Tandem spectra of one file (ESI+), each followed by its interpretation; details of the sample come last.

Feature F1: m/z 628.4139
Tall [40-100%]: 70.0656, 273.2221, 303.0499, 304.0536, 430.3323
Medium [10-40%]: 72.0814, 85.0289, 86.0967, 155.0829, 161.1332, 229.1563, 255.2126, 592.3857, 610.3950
Low-mass fragments fit 161.1332 C12H17+, 86.0967 C5H12N+, 85.0289 C4H5O2+, 72.0814 C4H10N+, 70.0656 C4H8N+. Often a marker: 86.0967 (leucine or isoleucine immonium), 70.0656 (proline immonium); isomers are possible. tR 352 s.

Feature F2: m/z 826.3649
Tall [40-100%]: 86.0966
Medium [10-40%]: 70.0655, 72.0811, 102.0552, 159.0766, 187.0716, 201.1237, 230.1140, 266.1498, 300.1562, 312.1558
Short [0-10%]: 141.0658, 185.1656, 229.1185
Low-mass fragments fit 159.0766 C6H11N2O3+, 141.0658 C6H9N2O2+, 102.0552 C4H8NO2+, 86.0966 C5H12N+, 72.0811 C4H10N+, 70.0655 C4H8N+. Often a marker: 86.0966 (leucine or isoleucine immonium), 70.0655 (proline immonium); isomers are possible. tR 360 s.

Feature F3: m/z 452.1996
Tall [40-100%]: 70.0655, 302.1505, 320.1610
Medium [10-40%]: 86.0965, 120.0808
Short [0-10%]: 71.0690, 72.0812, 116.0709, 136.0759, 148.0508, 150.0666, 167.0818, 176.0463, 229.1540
Low-mass fragments fit 120.0808 C8H10N+, 116.0709 C5H10NO2+, 86.0965 C5H12N+, 70.0655 C4H8N+. Often a marker: 120.0808 (phenylalanine immonium), 70.0655 (proline immonium); isomers are possible. tR 364 s.

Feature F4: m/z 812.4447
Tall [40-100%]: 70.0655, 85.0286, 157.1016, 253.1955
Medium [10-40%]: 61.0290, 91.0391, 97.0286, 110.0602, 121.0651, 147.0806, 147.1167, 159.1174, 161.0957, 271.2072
Best ion formula, uncertain: C41H66NO15+. Estimated probability 0.77. tR 368 s.
Peaks:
- 61.0290 C2H5O2+
- 70.0655 C4H8N+
- 85.0286 C4H5O2+
- 91.0391 C3H7O3+
- 97.0286 C5H5O2+
- 110.0602 C6H8NO+
- 121.0651 C8H9O+
- 147.0806 C10H11O+
- 147.1167 C11H15+
- 157.1016 C12H13+
- 159.1174 C12H15+
- 161.0957 C11H13O+
- 253.1955 C19H25+

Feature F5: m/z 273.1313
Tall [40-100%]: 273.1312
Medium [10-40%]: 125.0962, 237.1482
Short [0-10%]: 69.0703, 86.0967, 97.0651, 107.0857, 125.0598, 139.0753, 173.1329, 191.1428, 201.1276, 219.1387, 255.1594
Low-mass fragments fit 173.1329 C13H17+, 107.0857 C8H11+, 97.0651 C6H9O+, 86.0967 C5H12N+, 69.0703 C5H9+. Often a marker: 86.0967 (leucine or isoleucine immonium); isomers are possible. tR 295 s.

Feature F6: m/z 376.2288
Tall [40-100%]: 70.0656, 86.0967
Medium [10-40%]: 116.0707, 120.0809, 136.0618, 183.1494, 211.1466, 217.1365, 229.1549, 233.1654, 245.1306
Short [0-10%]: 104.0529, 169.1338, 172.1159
Low-mass fragments fit 169.1338 C9H17N2O+, 136.0618 C5H6N5+, 120.0809 C8H10N+, 116.0707 C5H10NO2+, 86.0967 C5H12N+, 70.0656 C4H8N+. Often a marker: 136.0618 (protonated adenine), 120.0809 (phenylalanine immonium), 86.0967 (leucine or isoleucine immonium); isomers are possible. tR 317 s.

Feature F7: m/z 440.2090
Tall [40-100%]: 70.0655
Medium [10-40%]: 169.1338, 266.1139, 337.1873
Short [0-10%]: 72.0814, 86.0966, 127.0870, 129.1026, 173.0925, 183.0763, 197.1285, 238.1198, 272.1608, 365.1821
Low-mass fragments fit 173.0925 C7H13N2O3+, 169.1338 C9H17N2O+, 86.0966 C5H12N+, 70.0655 C4H8N+. Often a marker: 70.0655 (proline immonium); isomers are possible. tR 242 s.

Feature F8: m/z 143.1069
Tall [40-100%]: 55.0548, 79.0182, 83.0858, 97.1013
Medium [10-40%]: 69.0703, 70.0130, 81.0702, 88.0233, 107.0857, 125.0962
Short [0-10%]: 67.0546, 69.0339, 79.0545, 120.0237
Ion C8H15O2+, likely [M+H]+ of C8H14O2; structure open. Estimated probability 0.83. tR 364 s.
Peaks:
- 55.0548 C4H7+
- 67.0546 C5H7+
- 69.0339 C4H5O+
- 69.0703 C5H9+
- 79.0545 C6H7+
- 81.0702 C6H9+
- 83.0858 C6H11+
- 97.1013 C7H13+
- 107.0857 C8H11+
- 125.0962 C8H13O+

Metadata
Sample origin: Bacteroides thetaiotaomicron
Acquired on: Q Exactive
Method: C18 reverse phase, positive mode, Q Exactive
Treatment: Tomato extract
Medium: PSB
Extract: C18 SPE, methanol-water (1:1)
Time: 0 h
Strain: VPI-5482
Data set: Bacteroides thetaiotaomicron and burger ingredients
